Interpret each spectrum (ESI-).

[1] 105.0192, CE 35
VS, > 60 %	59.0135 [C2H3O2-]
Assignment: Ion formula C3H5O4-; adduct and structure open. This scan alone may not settle the call. Confidence 0.94. Retention time: 11.3 min.

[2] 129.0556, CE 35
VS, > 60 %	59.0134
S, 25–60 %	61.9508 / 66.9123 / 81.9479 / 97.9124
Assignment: Best ion formula, uncertain: C6H9O3-. Some main peaks are unassigned, so the spectrum may be mixed. Retention time: 11.3 min.

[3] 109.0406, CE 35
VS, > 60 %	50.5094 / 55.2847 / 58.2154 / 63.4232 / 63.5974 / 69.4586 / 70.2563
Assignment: Best ion formula, uncertain: C5H5N2O-. This scan alone may not settle the call. Some main peaks are unassigned, so the spectrum may be mixed. The spectrum may be mixed. Retention time: 11.4 min.

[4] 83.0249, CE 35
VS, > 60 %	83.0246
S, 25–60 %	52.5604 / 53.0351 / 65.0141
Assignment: Best ion formula, uncertain: C3H3N2O-. This scan alone may not settle the call. Retention time: 11.2 min.

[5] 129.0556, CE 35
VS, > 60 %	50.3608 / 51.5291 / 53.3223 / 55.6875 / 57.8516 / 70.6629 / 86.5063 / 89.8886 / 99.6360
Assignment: Ion formula C6H9O3-; adduct and structure open. This scan alone may not settle the call. Some main peaks are unassigned, so the spectrum may be mixed. Retention time: 11.2 min.

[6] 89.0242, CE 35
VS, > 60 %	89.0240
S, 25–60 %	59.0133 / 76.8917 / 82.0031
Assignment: Best ion formula, uncertain: C3H5O3-. This scan alone may not settle the call. Retention time: 11.2 min.

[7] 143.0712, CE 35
VS, > 60 %	59.0135 [C2H3O2-]
M, 5–25 %	80.9162
W, ≤ 5 %	55.9768 / 62.9001 / 94.0281 / 99.0059 / 99.0811 / 140.1625
Assignment: C7H11O3-; most likely C7H12O3 as [M-H]-. No structure assigned. Confidence 0.70. The spectrum may be mixed. Retention time: 11.5 min.

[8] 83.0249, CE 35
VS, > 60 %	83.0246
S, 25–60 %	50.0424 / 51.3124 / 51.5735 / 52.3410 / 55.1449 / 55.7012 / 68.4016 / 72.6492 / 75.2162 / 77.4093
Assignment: Ion formula C3H3N2O-; adduct and structure open. This scan alone may not settle the call. Some main peaks are unassigned, so the spectrum may be mixed. Retention time: 11.4 min.

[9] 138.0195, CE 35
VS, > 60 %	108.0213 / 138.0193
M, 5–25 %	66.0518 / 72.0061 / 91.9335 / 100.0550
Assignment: C6H4NO3-; most likely C6H5NO3 as [M-H]-. No structure assigned. Retention time: 11.3 min.

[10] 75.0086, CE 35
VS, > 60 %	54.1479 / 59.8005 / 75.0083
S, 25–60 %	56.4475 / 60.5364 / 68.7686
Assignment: Ion formula C2H3O3-; adduct and structure open. Possibly formed in the source. Some main peaks are unassigned, so the spectrum may be mixed. Retention time: 11.4 min.

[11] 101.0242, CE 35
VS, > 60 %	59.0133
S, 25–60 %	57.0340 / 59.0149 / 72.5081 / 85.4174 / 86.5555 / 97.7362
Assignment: Best ion formula, uncertain: C4H5O3-. Retention time: 11.5 min.

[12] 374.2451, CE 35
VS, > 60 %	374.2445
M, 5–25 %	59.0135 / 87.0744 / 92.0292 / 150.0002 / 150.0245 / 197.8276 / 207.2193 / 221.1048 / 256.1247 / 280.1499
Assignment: Best ion formula, uncertain: C21H32N3O3-. This ion alone may not settle the call. Retention time: 11.4 min.

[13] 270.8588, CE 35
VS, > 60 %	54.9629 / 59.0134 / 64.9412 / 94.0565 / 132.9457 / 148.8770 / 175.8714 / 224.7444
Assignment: Reads as inorganic or metal-containing ion. Confidence 0.65. Retention time: 11.4 min.

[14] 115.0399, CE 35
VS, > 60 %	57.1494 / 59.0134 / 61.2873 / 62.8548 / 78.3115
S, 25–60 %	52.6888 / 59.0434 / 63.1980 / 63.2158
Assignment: Ion formula C5H7O3-; adduct and structure open. This scan alone may not settle the call. Some main peaks are unassigned, so the spectrum may be mixed. The spectrum may be mixed. Retention time: 11.3 min.

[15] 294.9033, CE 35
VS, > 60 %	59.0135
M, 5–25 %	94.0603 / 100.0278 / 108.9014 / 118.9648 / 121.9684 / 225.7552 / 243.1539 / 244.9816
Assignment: Likely salt cluster ion: C4H6O8ClK2-. This scan alone may not settle the call. Confidence 0.94. Retention time: 11.4 min.

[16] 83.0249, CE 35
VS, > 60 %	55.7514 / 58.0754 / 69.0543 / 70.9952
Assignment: Ion formula C3H3N2O-; adduct and structure open. This scan alone may not settle the call. Some main peaks are unassigned, so the spectrum may be mixed. Retention time: 11.3 min.

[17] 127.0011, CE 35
VS, > 60 %	59.0135 [C2H3O2-]
M, 5–25 %	52.8012 / 62.2163
Assignment: Ion formula C3H4NaO4-; adduct and structure open. This ion alone may not settle the call. Confidence 0.92. Retention time: 11.3 min.

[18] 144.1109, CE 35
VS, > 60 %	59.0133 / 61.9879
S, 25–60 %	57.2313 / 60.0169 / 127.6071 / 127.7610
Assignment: Ion formula C8H15O2-; adduct and structure open. The selected precursor is its M+1 isotope peak. Retention time: 11.2 min.

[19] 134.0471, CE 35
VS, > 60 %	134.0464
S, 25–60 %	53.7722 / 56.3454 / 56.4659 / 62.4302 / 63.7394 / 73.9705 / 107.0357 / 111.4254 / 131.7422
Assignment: Ion formula C5H4N5-; adduct and structure open. This scan alone may not settle the call. Some main peaks are unassigned, so the spectrum may be mixed. Retention time: 11.2 min.

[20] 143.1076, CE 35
VS, > 60 %	59.0135 [C2H3O2-]
S, 25–60 %	143.1073 [C8H15O2- precursor]
W, ≤ 5 %	64.5730 / 75.8154 / 80.9162 / 126.5789
Assignment: C8H15O2-; most likely C8H16O2 as [M-H]-. No structure assigned. Confidence 0.85. Retention time: 11.3 min.
Ranked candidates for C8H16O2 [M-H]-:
- 0.27 octanoate, CCCCCCCC(=O)O
- 0.06 Hexyl acetate, CCCCCCOC(C)=O
- 0.67 other

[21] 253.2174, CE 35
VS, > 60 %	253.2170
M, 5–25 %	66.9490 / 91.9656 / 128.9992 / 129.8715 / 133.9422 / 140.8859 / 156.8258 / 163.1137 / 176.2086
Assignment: Best ion formula, uncertain: C16H29O2-. Some main peaks are unassigned, so the spectrum may be mixed. Retention time: 11.5 min.

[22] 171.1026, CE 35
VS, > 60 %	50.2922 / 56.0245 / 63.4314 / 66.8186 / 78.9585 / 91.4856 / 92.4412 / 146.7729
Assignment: Best ion formula, uncertain: C9H15O3-. This scan alone may not settle the call. Some main peaks are unassigned, so the spectrum may be mixed. Retention time: 11.4 min.

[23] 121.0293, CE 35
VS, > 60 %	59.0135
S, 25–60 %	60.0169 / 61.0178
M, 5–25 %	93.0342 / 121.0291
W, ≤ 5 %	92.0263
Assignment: C7H5O2-; most likely C7H6O2 as [M-H]-. No structure assigned. Retention time: 11.3 min.

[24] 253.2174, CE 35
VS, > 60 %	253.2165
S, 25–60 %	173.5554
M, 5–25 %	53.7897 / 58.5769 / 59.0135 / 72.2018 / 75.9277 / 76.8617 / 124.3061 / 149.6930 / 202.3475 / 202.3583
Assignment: Best ion formula, uncertain: C16H29O2-. This scan alone may not settle the call. Some main peaks are unassigned, so the spectrum may be mixed. Retention time: 11.4 min.

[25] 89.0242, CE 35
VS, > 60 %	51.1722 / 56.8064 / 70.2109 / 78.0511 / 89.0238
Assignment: Best ion formula, uncertain: C3H5O3-. This scan alone may not settle the call. Some main peaks are unassigned, so the spectrum may be mixed. Retention time: 11.4 min.

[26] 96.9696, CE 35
VS, > 60 %	60.9928 [CHO3-] / 78.9587 [CClO2-]
M, 5–25 %	54.9882 / 75.9779 / 79.9567
Assignment: CH2ClO3-; most likely CH3ClO3 as [M-H]-. No structure assigned. This scan alone may not settle the call. Confidence 0.77. Retention time: 11.4 min.
Ranked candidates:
- 0.28 chloromethanetriol, OC(O)(O)Cl as [M-H]-
- 0.04 Carbonic acid, O=C(O)O as [M+Cl]-
- 0.68 other

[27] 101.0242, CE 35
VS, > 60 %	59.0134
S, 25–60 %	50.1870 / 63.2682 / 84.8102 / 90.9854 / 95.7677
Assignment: Ion formula C4H5O3-; adduct and structure open. This scan alone may not settle the call. Some main peaks are unassigned, so the spectrum may be mixed. Retention time: 11.3 min.

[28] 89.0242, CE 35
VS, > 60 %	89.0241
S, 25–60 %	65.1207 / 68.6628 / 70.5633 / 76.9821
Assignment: Best ion formula, uncertain: C3H5O3-. This scan alone may not settle the call. Some main peaks are unassigned, so the spectrum may be mixed. Retention time: 11.3 min.

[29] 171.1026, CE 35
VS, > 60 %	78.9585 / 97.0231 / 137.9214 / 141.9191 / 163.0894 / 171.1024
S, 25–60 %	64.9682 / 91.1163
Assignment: Best ion formula, uncertain: C9H15O3-. This scan alone may not settle the call. Some main peaks are unassigned, so the spectrum may be mixed. Retention time: 11.3 min.

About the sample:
Source: Vibrio cholerae
Mass spectrometer: Thermo Fusion Orbitrap
Method: hilic neg
Genotype: wild type
Strain: N16961 background
Material: bacterial cells
Run details: sample source: Bacterial origin
Title: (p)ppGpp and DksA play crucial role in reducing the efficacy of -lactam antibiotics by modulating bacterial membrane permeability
